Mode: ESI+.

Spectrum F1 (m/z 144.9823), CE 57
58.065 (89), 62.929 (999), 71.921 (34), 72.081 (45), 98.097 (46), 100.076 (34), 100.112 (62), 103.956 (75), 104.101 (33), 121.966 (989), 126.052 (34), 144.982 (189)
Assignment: Likely inorganic or metal-containing ion. Observed at 437 s.

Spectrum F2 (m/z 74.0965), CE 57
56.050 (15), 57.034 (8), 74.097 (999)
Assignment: Ion formula C4H12N+; adduct and structure open. Observed at 440 s.

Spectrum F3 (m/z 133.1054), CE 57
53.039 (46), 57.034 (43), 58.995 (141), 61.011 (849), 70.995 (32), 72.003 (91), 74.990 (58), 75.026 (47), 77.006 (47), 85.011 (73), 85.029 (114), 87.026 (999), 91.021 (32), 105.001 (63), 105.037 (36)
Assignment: Ion formula C6H14NO2+; adduct and structure open. The selected precursor is its M+1 isotope peak. The spectrum may be mixed. Observed at 441 s.

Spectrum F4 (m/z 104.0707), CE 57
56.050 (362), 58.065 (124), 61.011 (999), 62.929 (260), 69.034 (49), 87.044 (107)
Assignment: Ion formula C4H10NO2+; adduct and structure open. A better scan would help confirm this. Much of the strong signal is not assigned to this ion. The spectrum may be mixed. Observed at 443 s.

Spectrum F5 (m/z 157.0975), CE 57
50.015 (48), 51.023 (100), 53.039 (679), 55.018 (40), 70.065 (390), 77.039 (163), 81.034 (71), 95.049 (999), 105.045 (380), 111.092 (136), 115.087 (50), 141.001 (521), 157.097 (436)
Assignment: Likely formula C7H12N2O2 ([M+H]+, ion C7H13N2O2+). Observed at 443 s.
Annotated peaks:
  157.097 C7H13N2O2+ (precursor)
  115.087 C5H11N2O+
  111.092 C6H11N2+
  105.045 C6H5N2+
  95.049 C6H7O+
  81.034 C5H5O+
  77.039 C6H5+
  70.065 C4H8N+
  55.018 C3H3O+
  53.039 C4H5+
  51.023 C4H3+

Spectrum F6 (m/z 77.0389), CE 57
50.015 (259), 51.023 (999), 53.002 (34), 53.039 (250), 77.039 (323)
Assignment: Tentative composition C6H5+. Possibly formed in the source. Observed at 446 s.
Annotated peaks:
  77.039 C6H5+ (precursor)
  51.023 C4H3+
  50.015 C4H2+•

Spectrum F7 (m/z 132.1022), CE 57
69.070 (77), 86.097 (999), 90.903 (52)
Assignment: Likely formula C6H13NO2 ([M+H]+, ion C6H14NO2+). Likely class: Carboxylic acids and derivatives. Observed at 447 s.
Annotated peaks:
  86.097 C5H12N+
  69.070 C5H9+
Candidates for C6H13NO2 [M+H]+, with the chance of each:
  Leucine, CC(C)CC(N)C(=O)O, p=0.34
  Isoleucine, CCC(C)C(N)C(=O)O, p=0.08
  Norleucine, CCCCC(N)C(=O)O, p=0.03
  other, p=0.55

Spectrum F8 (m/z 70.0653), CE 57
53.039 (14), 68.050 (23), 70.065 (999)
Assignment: Ion formula C4H8N+; adduct and structure open. Possibly formed in the source. Observed at 449 s.

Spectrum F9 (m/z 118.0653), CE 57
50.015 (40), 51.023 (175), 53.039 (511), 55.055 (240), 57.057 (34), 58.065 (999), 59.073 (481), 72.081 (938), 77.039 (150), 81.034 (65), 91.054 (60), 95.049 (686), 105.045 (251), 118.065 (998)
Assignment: Ion formula C8H8N+; adduct and structure open. The spectrum may be mixed. Observed at 450 s.

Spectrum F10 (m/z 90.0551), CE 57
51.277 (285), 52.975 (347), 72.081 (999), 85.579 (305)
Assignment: Ion formula C3H8NO2+; adduct and structure open. A better scan would help confirm this. Much of the strong signal is not assigned to this ion. Observed at 452 s.

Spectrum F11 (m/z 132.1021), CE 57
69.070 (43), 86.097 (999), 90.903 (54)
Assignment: Likely formula C6H13NO2 ([M+H]+, ion C6H14NO2+). Likely class: Carboxylic acids and derivatives. Observed at 452 s.
Annotated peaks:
  86.097 C5H12N+
  69.070 C5H9+
Candidates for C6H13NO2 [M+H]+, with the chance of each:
  Leucine, CC(C)CC(N)C(=O)O, p=0.34
  Isoleucine, CCC(C)C(N)C(=O)O, p=0.07
  Norleucine, CCCCC(N)C(=O)O, p=0.03
  other, p=0.56

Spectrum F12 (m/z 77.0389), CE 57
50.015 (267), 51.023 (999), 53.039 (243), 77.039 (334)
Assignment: Ion formula C6H5+; adduct and structure open. Possibly formed in the source. Observed at 453 s.
Annotated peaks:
  77.039 C6H5+ (precursor)
  51.023 C4H3+
  50.015 C4H2+•

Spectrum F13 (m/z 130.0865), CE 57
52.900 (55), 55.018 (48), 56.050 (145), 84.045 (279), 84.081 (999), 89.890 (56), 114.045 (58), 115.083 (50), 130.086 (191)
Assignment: [M+H]+ of C6H11NO2; best candidate, uncertain: Pipecolic acid, O=C(O)C1CCCCN1. Likely class: Carboxylic acids and derivatives. Observed at 454 s.
Annotated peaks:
  130.086 C6H12NO2+ (precursor)
  84.081 C5H10N+
  84.045 C4H6NO+
  56.050 C3H6N+
  55.018 C3H3O+
Candidates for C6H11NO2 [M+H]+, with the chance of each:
  Pipecolic acid, O=C(O)C1CCCCN1, p=0.68
  other, p=0.32

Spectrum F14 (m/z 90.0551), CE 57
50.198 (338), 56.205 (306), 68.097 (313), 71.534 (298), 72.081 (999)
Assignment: Ion formula C3H8NO2+; adduct and structure open. A better scan would help confirm this. Much of the strong signal is not assigned to this ion. Observed at 456 s.

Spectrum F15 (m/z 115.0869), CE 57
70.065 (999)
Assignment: Likely formula C5H10N2O ([M+H]+, ion C5H11N2O+). Likely class: Carboxylic acids and derivatives. A better scan would help confirm this. Observed at 458 s.
Annotated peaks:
  70.065 C4H8N+
Candidates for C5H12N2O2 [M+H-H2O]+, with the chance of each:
  Ornithine, NCCCC(N)C(=O)O, p=0.10
  other, p=0.90

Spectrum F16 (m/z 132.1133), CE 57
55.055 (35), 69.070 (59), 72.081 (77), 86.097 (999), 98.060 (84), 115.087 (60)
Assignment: By mass alone: 115.087 C5H11N2O+, 86.097 C5H12N+, 72.081 C4H10N+. The spectrum may be mixed. Observed at 458 s.

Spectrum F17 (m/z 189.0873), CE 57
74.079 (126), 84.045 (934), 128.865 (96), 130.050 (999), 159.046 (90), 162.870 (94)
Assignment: By mass alone: 130.050 C5H8NO3+, 84.045 C4H6NO+. Observed at 458 s.

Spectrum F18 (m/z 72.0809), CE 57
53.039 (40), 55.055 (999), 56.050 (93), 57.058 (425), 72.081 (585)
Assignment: Likely formula C4H9N ([M+H]+, ion C4H10N+). Observed at 459 s.
Annotated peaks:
  72.081 C4H10N+ (precursor)
  56.050 C3H6N+
  55.055 C4H7+
Candidates, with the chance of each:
  Pyrrolidine, C1CCNC1 as [M+H]+, p=0.25
  1-amino-2-methylpropan-2-ol, CC(C)(O)CN as [M+H-H2O]+, p=0.05
  other, p=0.70

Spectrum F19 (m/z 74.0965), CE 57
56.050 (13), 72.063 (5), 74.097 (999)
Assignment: Ion formula C4H12N+; adduct and structure open. Observed at 459 s.

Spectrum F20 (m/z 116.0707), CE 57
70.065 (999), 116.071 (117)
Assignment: [M+H]+ of C5H9NO2, probably Proline, O=C(O)C1CCCN1. Likely class: Carboxylic acids and derivatives. A better scan would help confirm this. Observed at 460 s.
Annotated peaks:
  116.071 C5H10NO2+ (precursor)
  70.065 C4H8N+ pyrrolinium (proline/pyrrolidine immonium)
Candidates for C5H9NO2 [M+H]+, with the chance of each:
  Proline, O=C(O)C1CCCN1, p=0.86
  other, p=0.14

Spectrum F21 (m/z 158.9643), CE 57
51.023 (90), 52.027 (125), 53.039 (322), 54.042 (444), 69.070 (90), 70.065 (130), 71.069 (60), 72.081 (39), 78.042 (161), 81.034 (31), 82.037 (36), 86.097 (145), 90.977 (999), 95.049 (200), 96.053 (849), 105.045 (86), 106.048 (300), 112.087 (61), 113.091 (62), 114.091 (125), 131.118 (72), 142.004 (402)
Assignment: No annotation. Observed at 461 s.

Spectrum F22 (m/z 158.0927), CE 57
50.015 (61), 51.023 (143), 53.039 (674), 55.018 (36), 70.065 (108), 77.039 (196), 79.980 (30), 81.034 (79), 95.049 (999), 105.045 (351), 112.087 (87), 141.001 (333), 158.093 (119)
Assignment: Likely formula C6H11N3O2 ([M+H]+, ion C6H12N3O2+). The spectrum may be mixed. Observed at 461 s.

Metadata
Source given for the study: Eggerthella lenta
Mass spectrometer: Thermo Q Exactive HF hybrid Orbitrap
Run details: sample: HR_2243_TP4i_3; arg group: HR; strain: 2243
Study: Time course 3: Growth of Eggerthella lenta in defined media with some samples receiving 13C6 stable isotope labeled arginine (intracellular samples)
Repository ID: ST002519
